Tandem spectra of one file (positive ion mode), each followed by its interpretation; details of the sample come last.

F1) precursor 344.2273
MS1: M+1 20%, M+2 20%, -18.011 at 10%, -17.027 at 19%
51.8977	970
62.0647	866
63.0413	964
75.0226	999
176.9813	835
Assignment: Best ion formula, uncertain: C14H34NO8+. This scan alone may not settle the call. Much of the strong signal is not assigned to this ion. Retention 9.2 min. Collision energy 50.

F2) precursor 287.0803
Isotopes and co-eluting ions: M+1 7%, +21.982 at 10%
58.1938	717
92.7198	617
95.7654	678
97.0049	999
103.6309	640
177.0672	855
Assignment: Best ion formula, uncertain: C9H21O6P2+. This scan alone may not settle the call. Much of the strong signal is not assigned to this ion. Retention 9.2 min. Collision energy 50.

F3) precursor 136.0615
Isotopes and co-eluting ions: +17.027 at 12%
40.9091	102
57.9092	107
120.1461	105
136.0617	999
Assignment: Best ion formula, uncertain: C5H6N5+. Retention 9.2 min. Collision energy 50.

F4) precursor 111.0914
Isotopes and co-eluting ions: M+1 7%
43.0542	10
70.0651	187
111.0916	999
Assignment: Ion formula C6H11N2+; adduct and structure open. This scan alone may not settle the call. Retention 9.2 min. Collision energy 50.
Peak formulas, by exact mass: 111.0916 C6H11N2+ precursor; 70.0651 C4H8N+ (C2H3N lost); 43.0542 C3H7+ (C3H4N2 lost)

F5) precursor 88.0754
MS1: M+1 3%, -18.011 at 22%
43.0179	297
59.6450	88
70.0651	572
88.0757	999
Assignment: Ion C4H10NO+, likely [M+H]+ of C4H9NO; structure open. Retention 9.2 min. Collision energy 50.
Structure candidates for C4H9NO [M+H]+, most likely first: 12% Dimethylacetamide, CC(=O)N(C)C; 7% 3-aminobutan-2-one, CC(=O)C(C)N; 4% pyrrolidin-3-ol, OC1CCNC1; 3% 2-(1-Aziridinyl)ethanol, OCCN1CC1; 74% not listed
Peak formulas, by exact mass: 88.0757 C4H10NO+ precursor; 70.0651 C4H8N+ (H2O lost); 43.0179 C2H3O+ (C2H7N lost)

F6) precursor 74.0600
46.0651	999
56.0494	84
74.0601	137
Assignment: Ion C3H8NO+, likely [M+H]+ of C3H7NO; structure open. The spectrum may be mixed. Retention 9.2 min. Collision energy 50.
Structure candidates for C3H7NO [M+H]+, most likely first: 33% Dimethylformamide, CN(C)C=O; 13% N-Methylacetamide, CNC(C)=O; 4% Aminoacetone, CC(=O)CN; 3% Propanamide, CCC(N)=O; 47% not listed
Peak formulas, by exact mass: 74.0601 C3H8NO+ precursor; 56.0494 C3H6N+ (H2O lost); 46.0651 C2H8N+ (CO lost)

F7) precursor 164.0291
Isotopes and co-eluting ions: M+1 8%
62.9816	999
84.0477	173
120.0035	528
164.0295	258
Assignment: Reads as inorganic or metal-containing ion. This scan alone may not settle the call. Retention 9.2 min. Collision energy 50.

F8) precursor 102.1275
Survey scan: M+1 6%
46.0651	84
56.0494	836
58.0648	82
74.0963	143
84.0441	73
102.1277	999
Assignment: Ion C6H16N+, likely [M+H]+ of C6H15N; structure open. Retention 9.2 min. Collision energy 50.

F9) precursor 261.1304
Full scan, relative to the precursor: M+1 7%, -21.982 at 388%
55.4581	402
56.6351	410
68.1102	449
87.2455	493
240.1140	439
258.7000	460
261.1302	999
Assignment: Ion formula C10H22NaO6+; adduct and structure open. This ion alone may not settle the call. Much of the strong signal is not assigned to this ion. Retention 9.2 min. Collision energy 50.

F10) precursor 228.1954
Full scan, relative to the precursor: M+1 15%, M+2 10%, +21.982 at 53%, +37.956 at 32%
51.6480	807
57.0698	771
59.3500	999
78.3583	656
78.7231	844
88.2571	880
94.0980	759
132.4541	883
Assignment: Ion formula C13H26NO2+; adduct and structure open. This scan alone may not settle the call. Much of the strong signal is not assigned to this ion. Retention 9.2 min. Collision energy 50.

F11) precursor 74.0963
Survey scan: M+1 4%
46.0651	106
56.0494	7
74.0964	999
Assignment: Ion formula C4H12N+; adduct and structure open. Likely class: Organonitrogen compounds. Retention 9.2 min. Collision energy 50.
Peak formulas, by exact mass: 74.0964 C4H12N+ precursor; 46.0651 C2H8N+ (C2H4 lost)

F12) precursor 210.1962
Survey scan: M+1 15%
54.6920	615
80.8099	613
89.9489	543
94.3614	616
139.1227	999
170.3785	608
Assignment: Ion formula C12H24N3+; adduct and structure open. This scan alone may not settle the call. Much of the strong signal is not assigned to this ion. Retention 9.2 min. Collision energy 50.

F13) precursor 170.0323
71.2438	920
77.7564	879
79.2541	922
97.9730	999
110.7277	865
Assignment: Ion formula C4H9KN3O2+; adduct and structure open. This ion alone may not settle the call. Much of the strong signal is not assigned to this ion. The spectrum may be mixed. Retention 9.2 min. Collision energy 50.

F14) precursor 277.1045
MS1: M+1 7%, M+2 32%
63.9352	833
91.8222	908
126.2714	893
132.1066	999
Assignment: Best ion formula, uncertain: C10H22KO6+. This ion alone may not settle the call. Much of the strong signal is not assigned to this ion. Retention 9.2 min. Collision energy 50.

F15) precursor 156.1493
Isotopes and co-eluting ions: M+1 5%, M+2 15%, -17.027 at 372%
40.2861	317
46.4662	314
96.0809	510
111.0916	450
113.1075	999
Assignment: Ion C8H18N3+, likely [M+H]+ of C8H17N3; structure open. Retention 9.2 min. Collision energy 50.
Peak formulas, by exact mass: 113.1075 C6H13N2+ (C2H5N lost); 111.0916 C6H11N2+ (C2H7N lost); 96.0809 C6H10N+ (C2H8N2 lost)

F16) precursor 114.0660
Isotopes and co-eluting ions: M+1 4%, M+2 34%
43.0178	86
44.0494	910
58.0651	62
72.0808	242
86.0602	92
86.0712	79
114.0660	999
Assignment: Likely Creatinine, CN1CC(=O)NC1=N (C4H7N3O, [M+H]+). Likely class: Carboxylic acids and derivatives. Retention 9.2 min. Collision energy 50.
Structure candidates for C4H7N3O [M+H]+, most likely first: 87% Creatinine, CN1CC(=O)NC1=N; 13% not listed
Peak formulas, by exact mass: 114.0660 C4H8N3O+ precursor; 86.0712 C3H8N3+ (CO lost); 58.0651 C3H8N+ (CN2O lost); 44.0494 C2H6N+ (C2H2N2O lost); 43.0178 C2H3O+ (C2H5N3 lost)

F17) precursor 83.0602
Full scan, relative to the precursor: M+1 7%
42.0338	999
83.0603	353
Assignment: Ion formula C4H7N2+; adduct and structure open. This scan alone may not settle the call. Retention 9.2 min. Collision energy 50.
Peak formulas, by exact mass: 83.0603 C4H7N2+ precursor; 42.0338 C2H4N+ (C2H3N lost)

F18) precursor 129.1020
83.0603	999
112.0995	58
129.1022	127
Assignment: Ion C6H13N2O+, likely [M+H]+ of C6H12N2O; structure open. The spectrum may be mixed. Retention 9.2 min. Collision energy 50.
Peak formulas, by exact mass: 129.1022 C6H13N2O+ precursor; 83.0603 C4H7N2+ (C2H6O lost)

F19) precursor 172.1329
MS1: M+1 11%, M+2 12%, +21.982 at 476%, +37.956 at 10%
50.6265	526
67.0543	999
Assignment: Ion formula C9H18NO2+; adduct and structure open. This scan alone may not settle the call. Retention 9.2 min. Collision energy 50.
Peak formulas, by exact mass: 67.0543 C5H7+

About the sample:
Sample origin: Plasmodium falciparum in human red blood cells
Instrument: Thermo Orbitrap Exploris 240
Sample: strain: PfD7-GFP; material: red blood cells; dose: 41 µM; time: 8 h; health: infected; chromatography: HILIC; Atlantis Premier BEH Z-HILIC (100 x 2.1mm, 1.7um)
Title: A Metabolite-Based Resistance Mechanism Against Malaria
